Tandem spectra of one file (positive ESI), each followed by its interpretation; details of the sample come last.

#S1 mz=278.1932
278.191  100.0 C20H24N+ (precursor)
233.133  27.2 C18H17+ (loss of C2H7N)
149.024  16.1
117.070  7.8 C9H9+
221.118  7.3
91.054  7.2 C7H7+
205.098  5.8
234.136  4.2
191.084  4.1 C15H11+ (loss of C5H13N)
105.071  3.6 C8H9+
Call: Ion formula probably C20H24N+. This scan alone may not settle the call. RT 208 s.

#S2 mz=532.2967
277.159  100.0 C20H21O+
295.169  86.6
355.189  41.3 C22H27O4+
249.164  30.8 C19H21+
267.174  27.8 C19H23O+
278.161  25.4
337.179  21.0 C22H25O3+
296.172  19.5
83.049  12.9 C5H7O+
455.241  12.5 C27H35O6+ (loss of C2H7NO2)
Call: Likely formula C29H38O8 ([M+NH4]+, ion C29H42NO8+). This scan alone may not settle the call. RT 219 s.

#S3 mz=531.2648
277.158  100.0 C20H21O+
295.168  70.5
311.162  67.3 C20H23O3+
249.164  37.7 C19H21+
377.209  29.6 C25H29O3+
83.049  29.0 C5H7O+
497.251  28.6
293.153  27.9 C20H21O2+
235.148  24.1 C18H19+
337.180  24.0 C22H25O3+
Call: Ion formula probably C29H39O9+. RT 191 s.

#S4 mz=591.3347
158.000  100.0
159.997  29.3
313.180  17.1
295.168  16.9
161.098  11.0 C11H13O+
159.003  9.8
267.175  9.2 C19H23O+
469.160  9.1
173.095  7.7 C12H13O+
293.151  7.0
Call: Ion formula probably C31H47N2O9+. This ion alone may not settle the call. RT 195 s.

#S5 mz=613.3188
555.255  100.0 C31H39O9+ (loss of C2H6N2)
295.167  97.5
267.173  55.6
455.203  55.3
395.181  54.2
105.034  46.7 C7H5O+
198.138  43.0
199.112  41.9 C14H15O+
311.163  38.3
313.176  36.9
Call: Ion formula probably C33H45N2O9+. This ion alone may not settle the call. RT 200 s.

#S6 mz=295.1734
295.169  100.0
267.173  32.0 C19H23O+ (loss of CO)
277.159  14.9 C20H21O+ (loss of H2O)
253.124  10.7 C17H17O2+ (loss of C3H6)
225.126  9.7 C16H17O+ (loss of C4H6O)
211.113  8.6 C15H15O+ (loss of C5H8O)
239.107  8.1 C16H15O2+ (loss of C4H8)
173.096  6.6 C12H13O+
249.163  6.4 C19H21+ (loss of CH2O2)
207.117  6.0 C16H15+ (loss of C4H8O2)
Call: Ion formula probably C20H23O2+. RT 232 s.

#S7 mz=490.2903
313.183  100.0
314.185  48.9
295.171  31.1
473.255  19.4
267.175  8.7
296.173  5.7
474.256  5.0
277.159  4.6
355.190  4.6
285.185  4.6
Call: Candidate ion formulas, none certain: C24H45NO7P+, score 0.17. RT 244 s.

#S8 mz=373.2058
313.179  100.0
295.169  38.3
217.123  26.5 C14H17O2+
314.181  22.7
267.174  9.5 C19H23O+
199.113  8.9 C14H15O+
355.190  7.9 C22H27O4+ (loss of H2O)
296.171  7.0
253.121  5.8 C17H17O2+
123.081  5.7 C8H11O+
Call: Likely formula C22H28O5 ([M+H]+, ion C22H29O5+). RT 231 s.

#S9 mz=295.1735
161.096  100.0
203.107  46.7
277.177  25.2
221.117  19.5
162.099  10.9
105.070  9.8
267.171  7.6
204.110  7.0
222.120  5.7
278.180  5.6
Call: Candidate ion formulas, none certain: C17H27O2S+, score 0.13. RT 220 s.

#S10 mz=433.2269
433.222  100.0 C24H33O7+ (precursor)
313.181  80.9
267.175  54.3 C19H23O+
285.183  52.1 C19H25O2+
373.199  38.4 C22H29O5+ (loss of C2H4O2)
295.168  37.3
177.093  31.4
173.097  25.1 C12H13O+
157.100  25.0 C12H13+
311.164  24.9 C20H23O3+
Call: Ion formula probably C24H33O7+. This scan alone may not settle the call. RT 188 s.

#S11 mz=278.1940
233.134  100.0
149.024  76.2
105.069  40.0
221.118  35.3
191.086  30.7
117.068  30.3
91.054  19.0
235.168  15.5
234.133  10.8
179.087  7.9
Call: Mass differences fit C2H7N to 233.134. Candidate ion formulas, none certain: C17H28NS+, score 0.28. RT 206 s.

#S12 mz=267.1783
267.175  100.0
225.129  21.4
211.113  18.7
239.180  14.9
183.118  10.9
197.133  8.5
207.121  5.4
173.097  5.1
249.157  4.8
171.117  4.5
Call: Mass differences fit C3H6 to 225.129, C4H8 to 211.113. Candidate ion formulas, none certain: C16H27OS+, score 0.37. RT 239 s.

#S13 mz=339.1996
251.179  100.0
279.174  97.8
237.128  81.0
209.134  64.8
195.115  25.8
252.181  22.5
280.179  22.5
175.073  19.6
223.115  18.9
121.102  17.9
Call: Likely calcium adduct ion: CaC15H36O3Cl+. RT 242 s.

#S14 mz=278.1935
233.132  100.0 C18H17+ (loss of C2H7N)
149.025  69.9
117.069  37.0 C9H9+
105.071  22.5 C8H9+
91.052  17.7
234.135  17.0
155.086  12.6 C12H11+
191.086  12.2 C15H11+ (loss of C5H13N)
235.170  10.0
221.114  9.5
Call: Ion formula probably C20H24N+. This scan alone may not settle the call. RT 226 s.

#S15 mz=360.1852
163.076  100.0 C10H11O2+
164.079  12.9
105.033  12.3 C7H5O+
Call: [M+NH4]+ of C20H22O5; best candidate, uncertain: Di(propylene glycol) dibenzoate, CC(COCC(C)OC(=O)c1ccccc1)OC(=O)c1ccccc1. Class: Benzene and substituted derivatives. RT 221 s.
Candidates for C20H22O5 [M+NH4]+, with the chance of each: Di(propylene glycol) dibenzoate, CC(COCC(C)OC(=O)c1ccccc1)OC(=O)c1ccccc1 (0.63); 2-(2-benzoyloxypropoxy)propyl benzoate, CC(COC(=O)c1ccccc1)OCC(C)OC(=O)c1ccccc1 (0.14); 2-(1-benzoyloxypropan-2-yloxy)propyl benzoate, CC(COC(=O)c1ccccc1)OC(C)COC(=O)c1ccccc1 (0.06); 3-(3-benzoyloxypropoxy)propyl benzoate, O=C(OCCCOCCCOC(=O)c1ccccc1)c1ccccc1 (0.04); something else (0.13)

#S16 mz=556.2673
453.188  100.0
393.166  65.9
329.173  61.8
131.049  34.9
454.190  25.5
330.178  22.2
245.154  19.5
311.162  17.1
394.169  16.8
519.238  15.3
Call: Candidate ion formulas, none certain: C27H43NO9P+, score 0.09. RT 200 s.

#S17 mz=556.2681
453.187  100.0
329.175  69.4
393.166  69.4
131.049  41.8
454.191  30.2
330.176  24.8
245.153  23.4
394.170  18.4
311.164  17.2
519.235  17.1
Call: Candidate ion formulas, none certain: C27H43NO9P+, score 0.09. RT 217 s.

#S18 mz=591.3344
158.001  100.0
159.997  36.9
313.181  18.0
295.171  15.8
591.332  14.3 C31H47N2O9+ (precursor)
267.176  11.9 C19H23O+
469.160  10.6
159.003  10.4
211.147  8.1 C16H19+
145.099  7.9 C11H13+
Call: Ion formula probably C31H47N2O9+. This ion alone may not settle the call. RT 194 s.

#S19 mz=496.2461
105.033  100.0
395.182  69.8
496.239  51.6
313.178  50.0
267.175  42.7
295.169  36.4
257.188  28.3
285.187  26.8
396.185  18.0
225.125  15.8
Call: Ion formula probably C29H35O7+. The selected precursor is its M+1 isotope peak. RT 194 s.

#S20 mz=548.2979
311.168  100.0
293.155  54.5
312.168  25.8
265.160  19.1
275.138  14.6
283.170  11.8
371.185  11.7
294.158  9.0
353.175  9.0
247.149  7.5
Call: Candidate ion formulas, none certain: C26H47NO9P+, score 0.18; C33H42NO6+, score 0.09. RT 184 s.

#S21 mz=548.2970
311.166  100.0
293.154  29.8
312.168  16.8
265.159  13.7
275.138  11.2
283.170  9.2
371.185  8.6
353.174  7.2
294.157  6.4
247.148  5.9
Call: Candidate ion formulas, none certain: C26H47NO9P+, score 0.15. RT 186 s.

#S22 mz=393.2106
149.022  100.0 C8H5O3+
83.049  92.3 C5H7O+
293.154  60.7 C20H21O2+
311.161  31.2 C20H23O3+ (loss of C5H6O)
167.034  23.0 C8H7O4+
275.139  15.8 C20H19O+
335.164  14.5 C22H23O3+ (loss of C3H6O)
168.041  14.4
189.132  14.0
248.138  12.5
Call: Ion formula probably C25H29O4+. This ion alone may not settle the call. RT 183 s.

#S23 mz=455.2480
267.175  100.0 C19H23O+
295.168  94.6
279.175  55.6 C20H23O+
83.049  47.5 C5H7O+
297.186  43.5 C20H25O2+
313.177  40.6
251.144  37.2 C18H19O+
277.157  32.8 C20H21O+
251.179  27.8 C19H23+
395.222  23.9 C25H31O4+ (loss of C2H4O2)
Call: Ion formula probably C27H35O6+. This scan alone may not settle the call. RT 243 s.

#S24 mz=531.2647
311.163  100.0 C20H23O3+
295.170  70.6
277.158  66.0 C20H21O+
293.154  46.0 C20H21O2+
312.166  27.5
497.250  26.5
265.161  22.8 C12H25O6+
313.178  22.3
249.162  21.3 C19H21+
83.047  19.1
Call: Ion formula probably C29H39O9+. RT 192 s.

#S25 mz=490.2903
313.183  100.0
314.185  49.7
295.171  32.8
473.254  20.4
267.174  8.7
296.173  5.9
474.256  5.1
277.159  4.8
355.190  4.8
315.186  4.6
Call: Candidate ion formulas, none certain: C24H45NO7P+, score 0.17. RT 245 s.

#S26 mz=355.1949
295.168  100.0
313.178  44.4
267.175  42.3 C19H23O+ (loss of C3H4O3)
296.173  19.3
277.158  16.3 C20H21O+ (loss of C2H6O3)
225.129  14.7 C16H17O+
211.112  14.5 C15H15O+
253.120  13.4 C17H17O2+
249.161  11.7 C19H21+
314.182  9.4
Call: Ion formula probably C22H27O4+. RT 233 s.

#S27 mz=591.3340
158.000  100.0
159.998  24.8
313.177  13.6
159.003  11.5
227.145  9.3 C16H19O+
283.166  6.0
267.173  5.6
469.158  5.5
255.134  5.5 C12H19N2O4+
293.153  5.4 C20H21O2+
Call: Ion formula probably C31H47N2O9+. This ion alone may not settle the call. RT 197 s.

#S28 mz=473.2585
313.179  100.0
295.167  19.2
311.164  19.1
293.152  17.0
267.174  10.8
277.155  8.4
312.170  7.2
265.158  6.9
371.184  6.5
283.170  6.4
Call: Candidate ion formulas, none certain: C27H37O7+, score 0.12. RT 213 s.

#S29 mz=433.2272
313.177  100.0
285.186  52.5 C19H25O2+
373.200  41.5 C22H29O5+ (loss of C2H4O2)
295.171  37.1
267.176  36.7 C19H23O+
157.100  25.8 C12H13+
161.099  21.4
331.189  19.4 C20H27O4+
137.096  18.8 C9H13O+
177.090  18.2 C11H13O2+
Call: Ion formula probably C24H33O7+. This scan alone may not settle the call. RT 203 s.

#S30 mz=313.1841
295.170  100.0
267.172  41.1 C19H23O+ (loss of CH2O2)
225.126  34.8 C16H17O+ (loss of C4H8O2)
285.185  29.1 C19H25O2+ (loss of CO)
211.111  25.8 C15H15O+
123.081  25.4 C8H11O+
253.122  24.6 C17H17O2+ (loss of C3H8O)
207.115  23.3 C16H15+
171.118  23.1 C13H15+
171.079  22.6 C12H11O+
Call: Ion formula probably C20H25O3+. RT 215 s.

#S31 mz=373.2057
313.180  100.0
295.168  37.7
217.123  28.4 C14H17O2+
314.183  23.8
267.174  10.5 C19H23O+
199.112  8.7 C14H15O+
296.172  7.2
253.123  7.1 C17H17O2+
355.190  6.6 C22H27O4+ (loss of H2O)
277.158  6.1 C20H21O+ (loss of C2H8O4)
Call: Likely formula C22H28O5 ([M+H]+, ion C22H29O5+). RT 230 s.

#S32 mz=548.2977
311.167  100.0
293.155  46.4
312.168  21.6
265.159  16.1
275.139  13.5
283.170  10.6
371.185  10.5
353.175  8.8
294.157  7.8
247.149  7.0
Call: Candidate ion formulas, none certain: C26H47NO9P+, score 0.17; C33H42NO6+, score 0.10. RT 185 s.

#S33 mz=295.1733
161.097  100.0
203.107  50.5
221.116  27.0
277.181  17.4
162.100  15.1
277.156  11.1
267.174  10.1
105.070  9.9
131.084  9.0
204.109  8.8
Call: Ion formula probably C13H27O7+. Possibly formed in the source. RT 219 s.

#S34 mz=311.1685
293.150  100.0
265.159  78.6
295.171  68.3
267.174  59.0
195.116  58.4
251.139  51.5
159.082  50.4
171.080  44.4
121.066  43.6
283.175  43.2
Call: Mass differences fit CO to 283.175. RT 189 s.

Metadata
Organism: Euphorbia abdelkuri
MS platform: Maxis II q-TOF
Preparation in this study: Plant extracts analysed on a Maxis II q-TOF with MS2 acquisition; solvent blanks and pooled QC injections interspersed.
Data set: Various plant parts
Repository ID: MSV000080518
